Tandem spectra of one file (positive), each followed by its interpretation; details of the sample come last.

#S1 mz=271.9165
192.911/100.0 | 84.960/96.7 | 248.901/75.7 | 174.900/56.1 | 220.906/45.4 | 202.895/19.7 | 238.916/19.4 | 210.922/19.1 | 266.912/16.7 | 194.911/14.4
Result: Likely inorganic or metal-containing ion. Confidence 0.80. It comes off at 8.3 min.

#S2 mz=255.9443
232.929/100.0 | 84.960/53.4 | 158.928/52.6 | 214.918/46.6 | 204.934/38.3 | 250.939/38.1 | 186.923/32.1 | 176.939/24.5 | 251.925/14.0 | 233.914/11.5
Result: Likely inorganic or metal-containing ion. Confidence 0.80. It comes off at 8.4 min.

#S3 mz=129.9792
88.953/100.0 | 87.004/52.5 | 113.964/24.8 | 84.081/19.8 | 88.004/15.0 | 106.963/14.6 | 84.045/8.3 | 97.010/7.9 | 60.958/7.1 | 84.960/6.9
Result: Not annotated. It comes off at 8.4 min.

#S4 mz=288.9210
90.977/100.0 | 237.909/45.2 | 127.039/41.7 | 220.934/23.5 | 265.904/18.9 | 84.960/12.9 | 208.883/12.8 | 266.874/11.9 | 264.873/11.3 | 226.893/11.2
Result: Likely inorganic or metal-containing ion. Confidence 0.80. It comes off at 8.4 min.

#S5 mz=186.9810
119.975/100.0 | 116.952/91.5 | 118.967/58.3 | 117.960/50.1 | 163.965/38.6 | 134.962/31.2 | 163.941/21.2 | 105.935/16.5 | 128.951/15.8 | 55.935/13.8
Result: Likely inorganic or metal-containing ion. Confidence 0.80. It comes off at 8.4 min.

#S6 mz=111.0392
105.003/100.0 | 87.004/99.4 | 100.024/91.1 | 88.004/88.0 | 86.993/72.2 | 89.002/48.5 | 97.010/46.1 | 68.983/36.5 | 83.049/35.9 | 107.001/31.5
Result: No annotation. It comes off at 8.4 min.

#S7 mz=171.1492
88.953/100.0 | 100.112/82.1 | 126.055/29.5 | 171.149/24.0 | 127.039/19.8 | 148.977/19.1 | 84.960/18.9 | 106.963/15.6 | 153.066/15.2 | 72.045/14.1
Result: Ion formula probably C9H19N2O+. Much of the strong signal is not assigned to this ion. It comes off at 8.4 min.

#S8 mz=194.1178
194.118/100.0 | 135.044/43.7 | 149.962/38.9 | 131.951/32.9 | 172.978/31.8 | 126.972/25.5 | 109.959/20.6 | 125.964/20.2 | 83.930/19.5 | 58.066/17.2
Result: Composition C11H16NO2+; not identified further. This scan alone may not settle the call. Much of the strong signal is not assigned to this ion. It comes off at 8.4 min.

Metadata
MS platform: Q Exactive
Run type: blank
Method: no injection blank
